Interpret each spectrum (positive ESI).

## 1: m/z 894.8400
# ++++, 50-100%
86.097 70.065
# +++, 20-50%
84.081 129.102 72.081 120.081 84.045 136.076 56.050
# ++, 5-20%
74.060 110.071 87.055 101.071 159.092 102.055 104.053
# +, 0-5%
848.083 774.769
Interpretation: Small ions: 159.092 C10H11N2+, 136.076 C8H10NO+, 120.081 C8H10N+, 110.071 C5H8N3+, 102.055 C4H8NO2+, 101.071 C4H9N2O+, 87.055 C3H7N2O+, 86.097 C5H12N+, 84.081 C5H10N+, 84.045 C4H6NO+, 74.060 C3H8NO+, 72.081 C4H10N+, 70.065 C4H8N+, 56.050 C3H6N+. Possible markers: 136.076 (tyrosine immonium), 120.081 (phenylalanine immonium), 110.071 (histidine immonium). tR 5.3 min.

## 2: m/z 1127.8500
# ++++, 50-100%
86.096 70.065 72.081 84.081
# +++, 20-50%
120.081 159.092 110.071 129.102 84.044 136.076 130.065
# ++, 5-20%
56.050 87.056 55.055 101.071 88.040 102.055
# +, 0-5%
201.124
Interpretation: Small ions: 159.092 C10H11N2+, 136.076 C8H10NO+, 130.065 C9H8N+, 120.081 C8H10N+, 110.071 C5H8N3+, 102.055 C4H8NO2+, 101.071 C4H9N2O+, 88.040 C3H6NO2+, 87.056 C3H7N2O+, 86.096 C5H12N+, 84.081 C5H10N+, 84.044 C4H6NO+, 72.081 C4H10N+, 70.065 C4H8N+, 56.050 C3H6N+, 55.055 C4H7+. Possible markers: 159.092 (tryptophan immonium), 136.076 (tyrosine immonium), 130.065 (indole methylene). tR 4.7 min.

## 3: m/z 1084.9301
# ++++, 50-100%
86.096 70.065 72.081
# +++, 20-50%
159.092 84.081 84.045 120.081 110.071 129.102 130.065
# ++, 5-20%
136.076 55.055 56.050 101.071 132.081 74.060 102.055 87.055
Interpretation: Small ions: 159.092 C10H11N2+, 136.076 C8H10NO+, 132.081 C9H10N+, 130.065 C9H8N+, 120.081 C8H10N+, 110.071 C5H8N3+, 102.055 C4H8NO2+, 101.071 C4H9N2O+, 87.055 C3H7N2O+, 86.096 C5H12N+, 84.081 C5H10N+, 84.045 C4H6NO+, 74.060 C3H8NO+, 72.081 C4H10N+, 70.065 C4H8N+, 56.050 C3H6N+, 55.055 C4H7+. Possible markers: 159.092 (tryptophan immonium), 136.076 (tyrosine immonium), 130.065 (indole methylene). tR 4.6 min.

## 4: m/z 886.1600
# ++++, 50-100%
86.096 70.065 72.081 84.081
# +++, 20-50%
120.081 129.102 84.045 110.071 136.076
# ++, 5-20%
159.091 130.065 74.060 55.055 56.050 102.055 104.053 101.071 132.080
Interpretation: Small ions: 159.091 C10H11N2+, 136.076 C8H10NO+, 132.080 C9H10N+, 130.065 C9H8N+, 120.081 C8H10N+, 110.071 C5H8N3+, 102.055 C4H8NO2+, 101.071 C4H9N2O+, 86.096 C5H12N+, 84.081 C5H10N+, 84.045 C4H6NO+, 74.060 C3H8NO+, 72.081 C4H10N+, 70.065 C4H8N+, 56.050 C3H6N+, 55.055 C4H7+. Possible markers: 159.091 (tryptophan immonium), 136.076 (tyrosine immonium), 130.065 (indole methylene). tR 4.6 min.

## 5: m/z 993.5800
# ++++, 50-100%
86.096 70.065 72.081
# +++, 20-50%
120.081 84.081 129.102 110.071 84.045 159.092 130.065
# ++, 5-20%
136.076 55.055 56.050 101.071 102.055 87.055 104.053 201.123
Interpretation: Small ions: 159.092 C10H11N2+, 136.076 C8H10NO+, 130.065 C9H8N+, 120.081 C8H10N+, 110.071 C5H8N3+, 102.055 C4H8NO2+, 101.071 C4H9N2O+, 87.055 C3H7N2O+, 86.096 C5H12N+, 84.081 C5H10N+, 84.045 C4H6NO+, 72.081 C4H10N+, 70.065 C4H8N+, 56.050 C3H6N+, 55.055 C4H7+. Possible markers: 159.092 (tryptophan immonium), 136.076 (tyrosine immonium), 130.065 (indole methylene). tR 4.6 min.

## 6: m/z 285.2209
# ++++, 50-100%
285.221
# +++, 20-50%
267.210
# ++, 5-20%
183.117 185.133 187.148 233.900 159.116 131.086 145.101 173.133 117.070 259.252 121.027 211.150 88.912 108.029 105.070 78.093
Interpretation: Ion formula C20H29O+; adduct and structure open. tR 8.2 min.

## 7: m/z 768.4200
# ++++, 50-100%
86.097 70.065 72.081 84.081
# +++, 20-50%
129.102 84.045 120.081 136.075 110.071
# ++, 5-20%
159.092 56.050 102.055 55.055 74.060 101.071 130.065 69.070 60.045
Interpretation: Small ions: 159.092 C10H11N2+, 136.075 C8H10NO+, 130.065 C9H8N+, 120.081 C8H10N+, 110.071 C5H8N3+, 102.055 C4H8NO2+, 101.071 C4H9N2O+, 86.097 C5H12N+, 84.081 C5H10N+, 84.045 C4H6NO+, 74.060 C3H8NO+, 72.081 C4H10N+, 70.065 C4H8N+, 69.070 C5H9+, 60.045 C2H6NO+, 56.050 C3H6N+, 55.055 C4H7+. Possible markers: 159.092 (tryptophan immonium), 136.075 (tyrosine immonium), 120.081 (phenylalanine immonium). tR 5.0 min.

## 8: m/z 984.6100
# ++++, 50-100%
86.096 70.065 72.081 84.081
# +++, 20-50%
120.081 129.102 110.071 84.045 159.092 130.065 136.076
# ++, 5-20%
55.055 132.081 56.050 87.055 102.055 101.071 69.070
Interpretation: Small ions: 159.092 C10H11N2+, 136.076 C8H10NO+, 132.081 C9H10N+, 130.065 C9H8N+, 120.081 C8H10N+, 110.071 C5H8N3+, 102.055 C4H8NO2+, 101.071 C4H9N2O+, 87.055 C3H7N2O+, 86.096 C5H12N+, 84.081 C5H10N+, 84.045 C4H6NO+, 72.081 C4H10N+, 70.065 C4H8N+, 69.070 C5H9+, 56.050 C3H6N+, 55.055 C4H7+. Possible markers: 159.092 (tryptophan immonium), 136.076 (tyrosine immonium), 130.065 (indole methylene). tR 4.7 min.

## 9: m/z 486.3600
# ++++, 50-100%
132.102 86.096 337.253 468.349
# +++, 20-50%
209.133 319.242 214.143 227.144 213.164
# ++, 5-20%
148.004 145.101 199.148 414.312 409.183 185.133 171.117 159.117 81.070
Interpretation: [M+H-2H2O]+ of C30H51NO6; probably Leucocholic acid, CC(C)CC(NC(=O)CCC(C)C1CCC2C3C(O)CC4CC(O)CCC4(C)C3CC(O)C12C)C(=O)O or a near isomer. Class: Steroids and steroid derivatives. Confidence 0.85. tR 5.1 min.
Ranked candidates for C30H51NO6 [M+H-2H2O]+: Leucocholic acid, CC(C)CC(NC(=O)CCC(C)C1CCC2C3C(O)CC4CC(O)CCC4(C)C3CC(O)C12C)C(=O)O 0.47 | Ile-CA, CCC(C)C(NC(=O)CCC(C)C1CCC2C3C(O)CC4CC(O)CCC4(C)C3CC(O)C12C)C(=O)O 0.21 | none of these 0.32
Annotated peaks: 81.070: C6H9+ | 86.096: C5H12N+ | 132.102: C6H14NO2+ | 145.101: C11H13+ | 159.117: C12H15+ | 171.117: C13H15+ | 185.133: C14H17+ | 199.148: C15H19+ | 209.133: C16H17+ | 213.164: C16H21+ | 214.143: C11H20NO3+ | 227.144: C16H19O+ | 337.253: C24H33O+ | 468.349: C30H46NO3+

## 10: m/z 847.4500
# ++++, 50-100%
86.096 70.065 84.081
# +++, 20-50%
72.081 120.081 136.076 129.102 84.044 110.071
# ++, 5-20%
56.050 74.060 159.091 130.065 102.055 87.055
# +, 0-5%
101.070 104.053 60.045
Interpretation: Small ions: 159.091 C10H11N2+, 136.076 C8H10NO+, 130.065 C9H8N+, 120.081 C8H10N+, 110.071 C5H8N3+, 102.055 C4H8NO2+, 87.055 C3H7N2O+, 86.096 C5H12N+, 84.081 C5H10N+, 84.044 C4H6NO+, 74.060 C3H8NO+, 72.081 C4H10N+, 70.065 C4H8N+, 56.050 C3H6N+. Possible markers: 136.076 (tyrosine immonium), 120.081 (phenylalanine immonium), 110.071 (histidine immonium). tR 5.2 min.

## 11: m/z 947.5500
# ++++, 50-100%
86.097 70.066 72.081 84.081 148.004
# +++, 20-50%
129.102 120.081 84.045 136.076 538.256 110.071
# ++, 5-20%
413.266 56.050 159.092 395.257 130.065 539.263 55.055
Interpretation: Small ions: 159.092 C10H11N2+, 136.076 C8H10NO+, 130.065 C9H8N+, 120.081 C8H10N+, 110.071 C5H8N3+, 86.097 C5H12N+, 84.081 C5H10N+, 84.045 C4H6NO+, 72.081 C4H10N+, 70.066 C4H8N+, 56.050 C3H6N+, 55.055 C4H7+. Possible markers: 136.076 (tyrosine immonium), 120.081 (phenylalanine immonium), 110.071 (histidine immonium). tR 4.9 min.

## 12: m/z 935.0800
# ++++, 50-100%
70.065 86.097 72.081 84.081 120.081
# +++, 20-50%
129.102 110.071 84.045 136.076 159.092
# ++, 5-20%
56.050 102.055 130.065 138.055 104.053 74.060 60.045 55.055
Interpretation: Small ions: 159.092 C10H11N2+, 138.055 C7H8NO2+, 136.076 C8H10NO+, 130.065 C9H8N+, 120.081 C8H10N+, 110.071 C5H8N3+, 102.055 C4H8NO2+, 86.097 C5H12N+, 84.081 C5H10N+, 84.045 C4H6NO+, 74.060 C3H8NO+, 72.081 C4H10N+, 70.065 C4H8N+, 60.045 C2H6NO+, 56.050 C3H6N+, 55.055 C4H7+. Possible markers: 159.092 (tryptophan immonium), 136.076 (tyrosine immonium), 120.081 (phenylalanine immonium). tR 5.1 min.

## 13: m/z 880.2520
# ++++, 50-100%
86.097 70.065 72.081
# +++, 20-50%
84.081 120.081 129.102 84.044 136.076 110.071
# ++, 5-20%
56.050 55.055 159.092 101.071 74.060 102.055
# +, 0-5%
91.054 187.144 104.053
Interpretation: Small ions: 159.092 C10H11N2+, 136.076 C8H10NO+, 120.081 C8H10N+, 110.071 C5H8N3+, 102.055 C4H8NO2+, 101.071 C4H9N2O+, 86.097 C5H12N+, 84.081 C5H10N+, 84.044 C4H6NO+, 74.060 C3H8NO+, 72.081 C4H10N+, 70.065 C4H8N+, 56.050 C3H6N+, 55.055 C4H7+. Possible markers: 136.076 (tyrosine immonium), 120.081 (phenylalanine immonium), 110.071 (histidine immonium). tR 4.9 min.

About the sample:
Species: Mus musculus
Mass spectrometer: Q Exactive
Sample: extract: methanol-water (1:1); material: duodenum; method: reverse phase C18, positive ESI, Q Exactive
Data set: ABX 3D Mouse Plates 1-16
Keywords: 3DMouse
Accession: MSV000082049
